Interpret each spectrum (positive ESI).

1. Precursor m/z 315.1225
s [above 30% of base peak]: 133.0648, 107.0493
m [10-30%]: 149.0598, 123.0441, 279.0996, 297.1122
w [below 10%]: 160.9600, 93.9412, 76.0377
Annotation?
[M+H]+ of C18H18O5; a weak lead is 6-Hydroxyenterolactone, O=C1OCC(Cc2cccc(O)c2)C1Cc1cc(O)ccc1O or something close to it. Likely class: Furanoid lignans. Retention time: 3.6 min.
Structure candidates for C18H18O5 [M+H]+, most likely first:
- 5-Hydroxyenterolactone, O=C1OCC(Cc2cccc(O)c2)C1Cc1cc(O)cc(O)c1 26%
- 4'-Hydroxyenterolactone, O=C1OCC(Cc2ccc(O)c(O)c2)C1Cc1cccc(O)c1 10%
- 4-Hydroxyenterolactone, O=C1OCC(Cc2cccc(O)c2)C1Cc1ccc(O)c(O)c1 8%
- 6'-Hydroxyenterolactone, O=C1OCC(Cc2cc(O)ccc2O)C1Cc1cccc(O)c1 4%
- 6-Hydroxyenterolactone, O=C1OCC(Cc2cccc(O)c2)C1Cc1cc(O)ccc1O 4%
- other 48%
Peak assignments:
- 107.0493 C7H7O+
- 123.0441 C7H7O2+
- 133.0648 C9H9O+
- 149.0598 C9H9O2+
- 297.1122 C18H17O4+ (H2O lost)

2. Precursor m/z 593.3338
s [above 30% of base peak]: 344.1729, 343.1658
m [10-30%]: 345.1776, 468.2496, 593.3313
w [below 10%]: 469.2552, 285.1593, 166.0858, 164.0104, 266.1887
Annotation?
Likely formula C33H44N4O6 ([M+H]+, ion C33H45N4O6+). Likely class: Tetrapyrroles and derivatives. Retention time: 3.8 min.
Structure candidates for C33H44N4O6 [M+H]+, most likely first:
- CCC1=C(C)C(Cc2[nH]c(C=C3N=C(CC4NC(=O)C(C)C4CC)C(C)=C3CCC(=O)O)c(CCC(=O)O)c2C)NC1=O (in silico) 16%
- other 84%
Peak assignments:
- 285.1593 C17H21N2O2+
- 343.1658 C19H23N2O4+
- 344.1729 C19H24N2O4+•
- 468.2496 C26H34N3O5+
- 593.3313 precursor

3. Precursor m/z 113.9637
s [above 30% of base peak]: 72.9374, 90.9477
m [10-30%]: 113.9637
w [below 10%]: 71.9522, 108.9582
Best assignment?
Likely inorganic or metal-containing ion. Retention time: 3.7 min.

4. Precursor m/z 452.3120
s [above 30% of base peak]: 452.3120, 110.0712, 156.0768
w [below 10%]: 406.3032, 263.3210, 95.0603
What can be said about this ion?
Likely formula C24H41N3O5 ([M+H]+, ion C24H42N3O5+). Retention time: 4.0 min.
Structure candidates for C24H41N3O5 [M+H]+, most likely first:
- O=C(O)CCCCCCCCCCCCCCCCC(=O)NC(Cc1cnc[nH]1)C(=O)O (in silico) 12%
- O=C(CCCCCCCC1OC1CCCCCCCCO)NC(Cc1cnc[nH]1)C(=O)O (in silico) 7%
- other 81%
Peak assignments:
- 95.0603 C5H7N2+
- 110.0712 C5H8N3+
- 156.0768 C6H10N3O2+
- 452.3120 precursor

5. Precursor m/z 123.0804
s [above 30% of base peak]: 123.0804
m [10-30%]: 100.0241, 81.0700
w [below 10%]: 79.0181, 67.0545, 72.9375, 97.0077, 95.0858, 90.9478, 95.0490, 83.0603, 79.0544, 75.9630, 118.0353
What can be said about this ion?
Likely formula C8H10O ([M+H]+, ion C8H11O+). Retention time: 3.6 min.
Structure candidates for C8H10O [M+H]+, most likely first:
- 4-Ethylphenol, CCc1ccc(O)cc1 6%
- 1-Phenylethanol, CC(O)c1ccccc1 4%
- 2-Ethylphenol, CCc1ccccc1O 4%
- 2-Methylbenzyl alcohol, Cc1ccccc1CO 3%
- other 83%
Peak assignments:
- 67.0545 C5H7+ (C3H4O lost)
- 79.0181 C5H3O+ (C3H8 lost)
- 79.0544 C6H7+ (C2H4O lost)
- 81.0700 C6H9+ (C2H2O lost)
- 95.0490 C6H7O+ (C2H4 lost)
- 95.0858 C7H11+ (CO lost)
- 123.0804 precursor

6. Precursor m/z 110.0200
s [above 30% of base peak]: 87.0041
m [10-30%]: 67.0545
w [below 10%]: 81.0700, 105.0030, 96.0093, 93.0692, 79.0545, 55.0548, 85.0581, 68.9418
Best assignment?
Reads as magnesium adduct ion (MgC2H4N3O+). A better scan would help confirm this. Retention time: 4.4 min.

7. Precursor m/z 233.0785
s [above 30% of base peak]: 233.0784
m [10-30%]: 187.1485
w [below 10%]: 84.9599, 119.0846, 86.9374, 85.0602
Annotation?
Composition C11H14NaO4+; not identified further. A better scan would help confirm this. Retention time: 3.4 min.

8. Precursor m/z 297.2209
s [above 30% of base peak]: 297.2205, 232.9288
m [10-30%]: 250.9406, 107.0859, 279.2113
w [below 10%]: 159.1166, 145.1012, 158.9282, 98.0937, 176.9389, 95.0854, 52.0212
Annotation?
Composition C21H29O+; not identified further. A better scan would help confirm this. Retention time: 4.0 min.

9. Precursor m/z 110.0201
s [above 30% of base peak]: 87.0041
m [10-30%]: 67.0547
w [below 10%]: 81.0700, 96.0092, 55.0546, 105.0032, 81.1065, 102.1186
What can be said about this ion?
Reads as magnesium adduct ion (MgC2H4N3O+). A better scan would help confirm this. Retention time: 3.7 min.

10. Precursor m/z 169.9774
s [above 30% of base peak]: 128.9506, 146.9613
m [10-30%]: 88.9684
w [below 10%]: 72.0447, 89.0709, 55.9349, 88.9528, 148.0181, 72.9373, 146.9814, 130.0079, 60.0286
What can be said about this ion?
Likely inorganic or metal-containing ion. Retention time: 4.0 min.

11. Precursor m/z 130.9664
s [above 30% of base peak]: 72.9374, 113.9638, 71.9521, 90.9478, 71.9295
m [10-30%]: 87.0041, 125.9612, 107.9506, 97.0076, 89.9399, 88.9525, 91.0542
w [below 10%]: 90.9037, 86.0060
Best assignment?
Likely inorganic or metal-containing ion. Retention time: 3.9 min.

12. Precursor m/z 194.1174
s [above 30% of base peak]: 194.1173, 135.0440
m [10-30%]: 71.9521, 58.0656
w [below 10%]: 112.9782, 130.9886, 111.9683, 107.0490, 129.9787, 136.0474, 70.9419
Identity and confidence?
Likely formula C11H16NO2 ([M]+, ion C11H16NO2+). Retention time: 4.4 min.
Structure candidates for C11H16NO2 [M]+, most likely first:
- (4-carboxyphenyl)methyl-trimethylazanium, C[N+](C)(C)Cc1ccc(C(=O)O)cc1 48%
- (3-carboxyphenyl)methyl-trimethylazanium, C[N+](C)(C)Cc1cccc(C(=O)O)c1 3%
- other 49%
Peak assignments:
- 58.0656 C3H8N+
- 135.0440 C8H7O2+ (C3H9N lost)
- 194.1173 precursor

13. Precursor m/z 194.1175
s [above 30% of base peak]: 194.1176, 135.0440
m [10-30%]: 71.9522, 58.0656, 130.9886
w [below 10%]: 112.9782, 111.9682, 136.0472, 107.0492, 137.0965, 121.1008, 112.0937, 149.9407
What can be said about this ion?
Likely formula C11H16NO2 ([M]+, ion C11H16NO2+). Retention time: 3.9 min.
Structure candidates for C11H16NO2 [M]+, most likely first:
- (4-carboxyphenyl)methyl-trimethylazanium, C[N+](C)(C)Cc1ccc(C(=O)O)cc1 48%
- (3-carboxyphenyl)methyl-trimethylazanium, C[N+](C)(C)Cc1cccc(C(=O)O)c1 3%
- other 49%
Peak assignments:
- 58.0656 C3H8N+
- 107.0492 C7H7O+ (C4H9NO lost)
- 135.0440 C8H7O2+ (C3H9N lost)
- 194.1176 precursor

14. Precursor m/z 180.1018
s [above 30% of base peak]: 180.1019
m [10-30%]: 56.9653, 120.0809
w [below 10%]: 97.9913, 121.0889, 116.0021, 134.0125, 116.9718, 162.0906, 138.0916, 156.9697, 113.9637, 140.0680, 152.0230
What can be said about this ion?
Composition C10H14NO2+; not identified further. Retention time: 3.9 min.

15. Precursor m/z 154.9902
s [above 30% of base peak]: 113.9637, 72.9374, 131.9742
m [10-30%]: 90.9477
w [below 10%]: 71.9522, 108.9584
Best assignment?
Likely inorganic or metal-containing ion. Retention time: 3.6 min.

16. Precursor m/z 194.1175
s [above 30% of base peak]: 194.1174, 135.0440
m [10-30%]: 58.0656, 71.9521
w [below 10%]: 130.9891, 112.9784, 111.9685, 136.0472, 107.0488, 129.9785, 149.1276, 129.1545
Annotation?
Likely formula C11H16NO2 ([M]+, ion C11H16NO2+). Retention time: 3.4 min.
Structure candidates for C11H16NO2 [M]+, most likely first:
- (4-carboxyphenyl)methyl-trimethylazanium, C[N+](C)(C)Cc1ccc(C(=O)O)cc1 48%
- (3-carboxyphenyl)methyl-trimethylazanium, C[N+](C)(C)Cc1cccc(C(=O)O)c1 3%
- other 49%
Peak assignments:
- 58.0656 C3H8N+
- 135.0440 C8H7O2+ (C3H9N lost)
- 194.1174 precursor

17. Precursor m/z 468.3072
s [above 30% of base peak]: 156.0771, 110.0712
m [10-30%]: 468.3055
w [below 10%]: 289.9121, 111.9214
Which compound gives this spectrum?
Tentative composition C24H42N3O6+. Likely class: Carboxylic acids and derivatives. Retention time: 3.6 min.
Peak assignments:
- 110.0712 C5H8N3+
- 156.0771 C6H10N3O2+
- 468.3055 precursor

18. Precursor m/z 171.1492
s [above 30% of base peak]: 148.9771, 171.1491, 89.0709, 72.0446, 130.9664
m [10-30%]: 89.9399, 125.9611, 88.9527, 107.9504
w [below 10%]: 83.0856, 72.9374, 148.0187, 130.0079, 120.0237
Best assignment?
Tentative composition C9H19N2O+. Much of the strong signal is not assigned to this ion. Retention time: 3.7 min.

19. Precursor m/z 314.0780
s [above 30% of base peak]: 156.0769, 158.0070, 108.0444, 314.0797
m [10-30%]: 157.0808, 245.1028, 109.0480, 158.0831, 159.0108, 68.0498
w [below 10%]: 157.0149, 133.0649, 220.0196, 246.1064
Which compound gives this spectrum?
Fragments with one fitting formula: 156.0769 C6H10N3O2+, 108.0444 C6H6NO+, 68.0498 C4H6N+. Retention time: 3.6 min.

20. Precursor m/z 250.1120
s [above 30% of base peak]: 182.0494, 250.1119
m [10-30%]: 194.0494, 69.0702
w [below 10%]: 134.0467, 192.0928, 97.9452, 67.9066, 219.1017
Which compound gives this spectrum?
Likely N-(3-methylbut-2-enyl)-2-methylsulfanyl-7H-purin-6-amine, CSc1nc(NCC=C(C)C)c2[nH]cnc2n1 (C11H15N5S, [M+H]+). Likely class: Imidazopyrimidines. Retention time: 4.2 min.
Structure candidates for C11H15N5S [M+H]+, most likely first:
- N-(3-methylbut-2-enyl)-2-methylsulfanyl-7H-purin-6-amine, CSc1nc(NCC=C(C)C)c2[nH]cnc2n1 73%
- other 27%
Peak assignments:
- 69.0702 C5H9+ (piece *CC=C(C)C)
- 182.0494 C6H8N5S+ (piece *Nc1nc(SC)nc2nc[nH]c12)
- 194.0494 C7H8N5S+ (piece *CNc1nc(SC)nc2nc[nH]c12)
- 250.1119 precursor

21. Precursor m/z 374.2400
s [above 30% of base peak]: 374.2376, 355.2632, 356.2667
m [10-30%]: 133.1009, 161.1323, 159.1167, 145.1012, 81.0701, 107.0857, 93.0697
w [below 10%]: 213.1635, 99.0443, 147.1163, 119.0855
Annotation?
Fragments with one fitting formula: 161.1323 C12H17+, 159.1167 C12H15+, 147.1163 C11H15+, 145.1012 C11H13+, 133.1009 C10H13+, 119.0855 C9H11+, 107.0857 C8H11+, 99.0443 C5H7O2+, 93.0697 C7H9+, 81.0701 C6H9+. Retention time: 4.3 min.

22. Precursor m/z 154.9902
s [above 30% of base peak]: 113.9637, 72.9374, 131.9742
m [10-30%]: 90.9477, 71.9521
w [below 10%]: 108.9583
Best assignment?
Likely inorganic or metal-containing ion. Retention time: 4.4 min.

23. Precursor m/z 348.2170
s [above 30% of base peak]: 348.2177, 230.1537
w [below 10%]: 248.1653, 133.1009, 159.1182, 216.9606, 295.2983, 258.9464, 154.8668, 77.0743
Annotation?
Likely formula C20H29NO4 ([M+H]+, ion C20H30NO4+). Retention time: 3.5 min.
Peak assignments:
- 133.1009 C10H13+
- 230.1537 C15H20NO+
- 248.1653 C15H22NO2+
- 348.2177 precursor

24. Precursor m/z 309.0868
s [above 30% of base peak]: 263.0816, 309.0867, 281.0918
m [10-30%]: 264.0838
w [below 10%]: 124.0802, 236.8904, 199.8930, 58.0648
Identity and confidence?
Likely Flazin, O=C(O)c1cc2c([nH]c3ccccc32)c(-c2ccc(CO)o2)n1 (C17H12N2O4, [M+H]+). Retention time: 3.8 min.
Structure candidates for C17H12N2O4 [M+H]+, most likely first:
- Flazin, O=C(O)c1cc2c([nH]c3ccccc32)c(-c2ccc(CO)o2)n1 74%
- other 26%
Peak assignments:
- 263.0816 C16H11N2O2+ (CH2O2 lost)
- 281.0918 C16H13N2O3+ (CO lost)
- 309.0867 precursor

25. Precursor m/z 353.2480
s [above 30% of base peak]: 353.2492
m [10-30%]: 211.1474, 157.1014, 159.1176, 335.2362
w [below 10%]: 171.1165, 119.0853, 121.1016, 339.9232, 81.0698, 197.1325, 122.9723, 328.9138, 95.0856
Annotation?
Tentative composition C24H33O2+. Retention time: 4.2 min.
Peak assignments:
- 81.0698 C6H9+
- 95.0856 C7H11+
- 119.0853 C9H11+
- 121.1016 C9H13+
- 157.1014 C12H13+
- 159.1176 C12H15+
- 171.1165 C13H15+
- 197.1325 C15H17+
- 211.1474 C16H19+
- 335.2362 C24H31O+ (H2O lost)
- 353.2492 precursor

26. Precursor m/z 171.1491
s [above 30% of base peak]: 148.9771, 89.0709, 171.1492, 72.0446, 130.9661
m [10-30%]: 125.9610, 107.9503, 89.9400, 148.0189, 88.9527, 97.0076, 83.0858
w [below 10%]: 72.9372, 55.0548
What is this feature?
Tentative composition C9H19N2O+. Retention time: 4.1 min.

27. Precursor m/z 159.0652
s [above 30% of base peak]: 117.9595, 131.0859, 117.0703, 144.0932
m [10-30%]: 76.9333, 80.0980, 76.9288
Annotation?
Tentative composition C7H11O4+. A better scan would help confirm this. Retention time: 4.1 min.

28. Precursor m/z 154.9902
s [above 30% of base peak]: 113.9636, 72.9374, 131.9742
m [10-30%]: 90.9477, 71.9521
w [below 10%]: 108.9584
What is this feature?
Likely inorganic or metal-containing ion. Retention time: 4.0 min.

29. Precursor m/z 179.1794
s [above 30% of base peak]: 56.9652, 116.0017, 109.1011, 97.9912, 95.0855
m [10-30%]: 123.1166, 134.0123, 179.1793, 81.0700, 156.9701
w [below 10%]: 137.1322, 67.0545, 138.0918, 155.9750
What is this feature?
Composition C13H23+; not identified further. Much of the strong signal is not assigned to this ion. Retention time: 4.1 min.

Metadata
Organism or sample type: Rattus
MS platform: Q Exactive
Preparation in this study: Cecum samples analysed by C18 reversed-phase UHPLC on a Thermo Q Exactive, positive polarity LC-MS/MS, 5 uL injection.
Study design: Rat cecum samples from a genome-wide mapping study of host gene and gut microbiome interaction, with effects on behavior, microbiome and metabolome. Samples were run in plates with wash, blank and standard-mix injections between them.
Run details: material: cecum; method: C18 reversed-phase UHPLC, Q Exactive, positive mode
Dataset: SEED - Rat Cecum
Repository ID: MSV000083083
